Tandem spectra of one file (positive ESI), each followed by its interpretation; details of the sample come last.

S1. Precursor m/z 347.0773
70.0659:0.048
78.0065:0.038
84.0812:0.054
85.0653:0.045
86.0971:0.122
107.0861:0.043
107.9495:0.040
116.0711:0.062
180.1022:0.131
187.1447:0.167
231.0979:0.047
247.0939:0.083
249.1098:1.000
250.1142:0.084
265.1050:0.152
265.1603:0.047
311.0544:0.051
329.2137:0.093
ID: Low-mass fragments fit 116.0711 C5H10NO2+, 86.0971 C5H12N+, 84.0812 C5H10N+. Formula: undetermined. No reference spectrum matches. Retention 2.6 min.

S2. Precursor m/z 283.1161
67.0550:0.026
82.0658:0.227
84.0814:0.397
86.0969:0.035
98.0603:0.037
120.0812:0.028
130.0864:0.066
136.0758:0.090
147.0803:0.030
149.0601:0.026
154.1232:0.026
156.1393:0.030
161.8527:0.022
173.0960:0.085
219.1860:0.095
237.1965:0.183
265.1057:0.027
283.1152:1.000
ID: Low-mass fragments fit 173.0960 C12H13O+, 136.0758 C8H10NO+, 130.0864 C6H12NO2+, 120.0812 C8H10N+, 98.0603 C5H8NO+, 86.0969 C5H12N+, 84.0814 C5H10N+, 82.0658 C5H8N+. Formula: undetermined. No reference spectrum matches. Retention 2.6 min.

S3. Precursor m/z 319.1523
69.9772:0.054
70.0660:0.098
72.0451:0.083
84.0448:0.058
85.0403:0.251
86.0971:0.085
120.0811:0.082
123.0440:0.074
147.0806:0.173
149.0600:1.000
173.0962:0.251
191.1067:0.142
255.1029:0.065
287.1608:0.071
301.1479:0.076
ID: Precursor loses C6H10O4 to 173.0962. Low-mass fragments fit 123.0440 C7H7O2+, 120.0811 C8H10N+, 86.0971 C5H12N+, 85.0403 C3H5N2O+, 84.0448 C4H6NO+, 72.0451 C3H6NO+. Formula: undetermined. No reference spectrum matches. Retention 2.6 min.

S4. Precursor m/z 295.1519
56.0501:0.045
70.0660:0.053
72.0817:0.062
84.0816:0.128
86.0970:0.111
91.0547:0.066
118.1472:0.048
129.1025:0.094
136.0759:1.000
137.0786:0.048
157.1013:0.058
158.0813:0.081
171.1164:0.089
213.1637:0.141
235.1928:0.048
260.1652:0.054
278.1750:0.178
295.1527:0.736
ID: Low-mass fragments fit 158.0813 C7H12NO3+, 157.1013 C12H13+, 136.0759 C8H10NO+, 129.1025 C6H13N2O+, 91.0547 C7H7+, 86.0970 C5H12N+. Formula: undetermined. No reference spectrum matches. Retention 2.5 min.

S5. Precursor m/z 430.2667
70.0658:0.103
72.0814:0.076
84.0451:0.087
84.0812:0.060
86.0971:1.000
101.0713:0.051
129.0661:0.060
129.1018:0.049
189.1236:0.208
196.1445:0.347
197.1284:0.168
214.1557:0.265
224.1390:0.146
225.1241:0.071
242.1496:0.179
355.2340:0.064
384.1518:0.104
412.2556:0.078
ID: Likely formula C19H35N5O6 ([M+H]+, ion C19H36N5O6+). Confidence 0.90. Retention 2.4 min.
Peak formulas, by exact mass: 70.0658: C4H8N+; 72.0814: C4H10N+; 84.0451: C4H6NO+; 84.0812: C5H10N+; 86.0971: C5H12N+; 101.0713: C4H9N2O+; 129.0661: C5H9N2O2+; 129.1018: C6H13N2O+; 189.1236: C8H17N2O3+; 196.1445: C10H18N3O+; 197.1284: C10H17N2O2+; 214.1557: C10H20N3O2+; 224.1390: C11H18N3O2+; 225.1241: C11H17N2O3+; 242.1496: C11H20N3O3+; 355.2340: C17H31N4O4+ (C2H5NO2 lost); 412.2556: C19H34N5O5+ (H2O lost)
Structure candidates for C19H35N5O6 [M+H]+, most likely first: CC(C)CC(NC(=O)C(N)CCC(N)=O)C(=O)NC(CC(C)C)C(=O)NCC(=O)O 17%; something else 83%

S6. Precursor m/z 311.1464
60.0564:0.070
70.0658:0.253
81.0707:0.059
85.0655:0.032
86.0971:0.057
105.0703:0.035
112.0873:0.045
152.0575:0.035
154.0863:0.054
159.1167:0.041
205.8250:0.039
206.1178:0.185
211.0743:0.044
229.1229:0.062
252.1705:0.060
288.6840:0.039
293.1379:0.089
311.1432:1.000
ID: Low-mass fragments fit 154.0863 C8H12NO2+, 112.0873 C5H10N3+, 105.0703 C8H9+, 86.0971 C5H12N+, 85.0655 C5H9O+. Formula: undetermined. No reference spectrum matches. Retention 2.6 min.

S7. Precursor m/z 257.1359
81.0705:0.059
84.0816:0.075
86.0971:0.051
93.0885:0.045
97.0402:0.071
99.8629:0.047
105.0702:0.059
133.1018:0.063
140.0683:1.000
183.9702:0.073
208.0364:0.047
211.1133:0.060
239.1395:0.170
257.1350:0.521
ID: Low-mass fragments fit 133.1018 C10H13+, 105.0702 C8H9+, 97.0402 C4H5N2O+, 81.0705 C6H9+. Formula: undetermined. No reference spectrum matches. Retention 2.6 min.

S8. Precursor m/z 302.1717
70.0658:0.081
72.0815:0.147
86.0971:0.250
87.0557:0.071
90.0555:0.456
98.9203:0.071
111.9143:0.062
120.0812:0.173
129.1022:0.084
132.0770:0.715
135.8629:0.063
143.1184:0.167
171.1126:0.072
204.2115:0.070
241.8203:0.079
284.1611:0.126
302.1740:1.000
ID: Precursor loses H2O to 284.1611. Low-mass fragments fit 143.1184 C7H15N2O+, 129.1022 C6H13N2O+, 120.0812 C8H10N+, 90.0555 C3H8NO2+, 87.0557 C3H7N2O+, 86.0971 C5H12N+. Tentative formulas, best first: C13H24N3O5+ 0.48. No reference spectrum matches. Retention 2.2 min.

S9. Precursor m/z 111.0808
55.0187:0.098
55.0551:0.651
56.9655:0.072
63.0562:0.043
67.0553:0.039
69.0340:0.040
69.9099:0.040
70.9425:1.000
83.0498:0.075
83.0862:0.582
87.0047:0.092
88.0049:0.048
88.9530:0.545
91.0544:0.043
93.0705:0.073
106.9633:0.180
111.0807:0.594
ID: Composition C7H11O+; not identified further. Retention 1.6 min.

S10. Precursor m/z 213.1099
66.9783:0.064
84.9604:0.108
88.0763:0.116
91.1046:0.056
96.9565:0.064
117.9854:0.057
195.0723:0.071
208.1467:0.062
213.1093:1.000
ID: Composition C9H18NaO4+; not identified further. Another ion of the same compound would help confirm this. Retention 1.6 min.

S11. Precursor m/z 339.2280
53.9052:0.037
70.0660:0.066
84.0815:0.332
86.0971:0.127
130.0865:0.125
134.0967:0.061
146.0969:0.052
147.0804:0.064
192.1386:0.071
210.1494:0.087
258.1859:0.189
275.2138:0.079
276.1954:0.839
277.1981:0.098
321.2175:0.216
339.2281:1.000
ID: Tentative composition C18H31N2O4+. Confidence 0.64. Retention 2.5 min.
Peak formulas, by exact mass: 70.0660: C4H8N+; 84.0815: C5H10N+; 86.0971: C5H12N+; 130.0865: C6H12NO2+; 134.0967: C9H12N+; 146.0969: C10H12N+; 147.0804: C10H11O+; 192.1386: C12H18NO+; 210.1494: C12H20NO2+; 258.1859: C17H24NO+ (CH7NO3 lost); 321.2175: C18H29N2O3+ (H2O lost); 339.2281: C18H31N2O4+ (precursor)
Structure candidates for C18H30N2O4 [M+H]+, most likely first: NC(CCCCn1cccc1CCCCCCCC(=O)O)C(=O)O (in silico) 16%; something else 84%

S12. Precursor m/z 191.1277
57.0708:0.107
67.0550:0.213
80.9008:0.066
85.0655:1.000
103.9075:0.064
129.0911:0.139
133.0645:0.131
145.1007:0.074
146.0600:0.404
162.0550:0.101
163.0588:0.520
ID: Likely formula C9H18O4 ([M+H]+, ion C9H19O4+). Confidence 0.74. Retention 1.7 min.
Peak formulas, by exact mass: 57.0708: C4H9+; 67.0550: C5H7+; 85.0655: C5H9O+; 129.0911: C7H13O2+ (C2H6O2 lost)

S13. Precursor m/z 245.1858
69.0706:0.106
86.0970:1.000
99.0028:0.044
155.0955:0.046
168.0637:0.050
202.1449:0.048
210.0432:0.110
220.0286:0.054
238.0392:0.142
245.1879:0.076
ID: Likely formula C12H24N2O3 ([M+H]+, ion C12H25N2O3+). Confidence 0.88. Retention 1.5 min.
Peak formulas, by exact mass: 69.0706: C5H9+; 86.0970: C5H12N+; 202.1449: C10H20NO3+ (C2H5N lost); 245.1879: C12H25N2O3+ (precursor)
Structure candidates for C12H24N2O3 [M+H]+, most likely first: H-Leu-Ile-OH, CCC(C)C(NC(=O)C(N)CC(C)C)C(=O)O 17%; Leucylleucine, CC(C)CC(N)C(=O)NC(CC(C)C)C(=O)O 10%; Isoleucylisoleucine, CCC(C)C(N)C(=O)NC(C(=O)O)C(C)CC 9%; H-Ile-Leu-OH, CCC(C)C(N)C(=O)NC(CC(C)C)C(=O)O 5%; 2-(2-aminohexanoylamino)-4-methylpentanoic acid, CCCCC(N)C(=O)NC(CC(C)C)C(=O)O 4%; something else 55%

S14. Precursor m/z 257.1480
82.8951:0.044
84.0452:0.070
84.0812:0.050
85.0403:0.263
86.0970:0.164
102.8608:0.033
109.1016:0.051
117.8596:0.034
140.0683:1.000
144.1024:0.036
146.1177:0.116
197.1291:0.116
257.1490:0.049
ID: Tentative composition C10H22N2NaO4+. This scan alone may not settle the call. Confidence 0.61. Retention 2.2 min.
Peak formulas, by exact mass: 84.0452: C4H6NO+; 84.0812: C5H10N+; 85.0403: C3H5N2O+; 86.0970: C5H12N+; 109.1016: C8H13+; 140.0683: C5H11NNaO2+; 146.1177: C7H16NO2+; 197.1291: C10H17N2O2+ (H5NaO2 lost); 257.1490: C10H22N2NaO4+ (precursor)

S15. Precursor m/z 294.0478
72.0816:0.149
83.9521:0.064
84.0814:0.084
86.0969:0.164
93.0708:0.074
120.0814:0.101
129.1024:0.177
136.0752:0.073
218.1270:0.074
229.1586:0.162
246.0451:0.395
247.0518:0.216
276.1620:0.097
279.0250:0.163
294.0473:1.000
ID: Precursor loses CH4S to 246.0451. Low-mass fragments fit 129.1024 C6H13N2O+, 86.0969 C5H12N+, 84.0814 C5H10N+. Formula: undetermined. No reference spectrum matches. Retention 2.3 min.

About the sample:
Organism or sample type: Rattus norvegicus
Instrument: Q Exactive
Sample: treatment: control diet; latitude and longitude as deposited: 42.06 N, 87.67 W; material: feces; strain: Sprague Dawley; extract: methanol-water methanol-water (1:1); time: time point 2; method: C18 reverse phase, positive mode, Q Exactive
Dataset: ONR Primary - Stool and Plasma
Repository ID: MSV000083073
